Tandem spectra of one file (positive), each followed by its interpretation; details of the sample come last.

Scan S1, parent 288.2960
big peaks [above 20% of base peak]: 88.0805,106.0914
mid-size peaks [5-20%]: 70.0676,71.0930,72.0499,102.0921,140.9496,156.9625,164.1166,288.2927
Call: Formula: undetermined. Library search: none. Observed at 634 s.

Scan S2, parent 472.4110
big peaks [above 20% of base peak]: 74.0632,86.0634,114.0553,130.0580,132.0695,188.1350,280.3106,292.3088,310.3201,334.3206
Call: By mass alone: 114.0553 C5H8NO2+. Formula: undetermined. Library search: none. Observed at 637 s.

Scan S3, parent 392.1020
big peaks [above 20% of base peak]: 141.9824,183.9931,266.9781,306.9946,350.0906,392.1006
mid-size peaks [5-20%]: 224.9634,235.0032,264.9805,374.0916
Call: Losses from the precursor: H2O to 374.0916, C2H2O to 350.0906. Formula: undetermined. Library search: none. Observed at 613 s.

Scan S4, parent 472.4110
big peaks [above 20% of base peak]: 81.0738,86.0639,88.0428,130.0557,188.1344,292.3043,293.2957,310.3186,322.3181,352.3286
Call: Formula: undetermined. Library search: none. Observed at 634 s.

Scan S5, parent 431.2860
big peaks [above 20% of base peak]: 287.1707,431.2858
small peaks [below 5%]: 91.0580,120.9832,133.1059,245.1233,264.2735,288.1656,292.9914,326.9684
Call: Tentative formulas, best first: C23H43O5S+ 0.16. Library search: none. Observed at 618 s.

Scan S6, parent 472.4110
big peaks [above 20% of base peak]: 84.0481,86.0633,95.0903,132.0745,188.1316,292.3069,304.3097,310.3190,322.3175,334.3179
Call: Formula: undetermined. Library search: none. Observed at 635 s.

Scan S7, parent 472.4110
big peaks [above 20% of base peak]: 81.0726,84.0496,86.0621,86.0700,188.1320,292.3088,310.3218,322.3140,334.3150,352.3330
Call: Formula: undetermined. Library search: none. Observed at 635 s.

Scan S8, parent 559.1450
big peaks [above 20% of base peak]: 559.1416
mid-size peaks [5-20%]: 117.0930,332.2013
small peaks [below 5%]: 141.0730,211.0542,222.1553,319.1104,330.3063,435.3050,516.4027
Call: Formula: undetermined. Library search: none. Observed at 638 s.

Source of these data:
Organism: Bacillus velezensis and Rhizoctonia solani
Acquired on: Xevo G2 Q-Tof
Preparation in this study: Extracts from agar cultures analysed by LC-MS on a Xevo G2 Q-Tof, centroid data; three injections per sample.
Treatment: co-culture with R. solani
Setting: interaction zone
Project: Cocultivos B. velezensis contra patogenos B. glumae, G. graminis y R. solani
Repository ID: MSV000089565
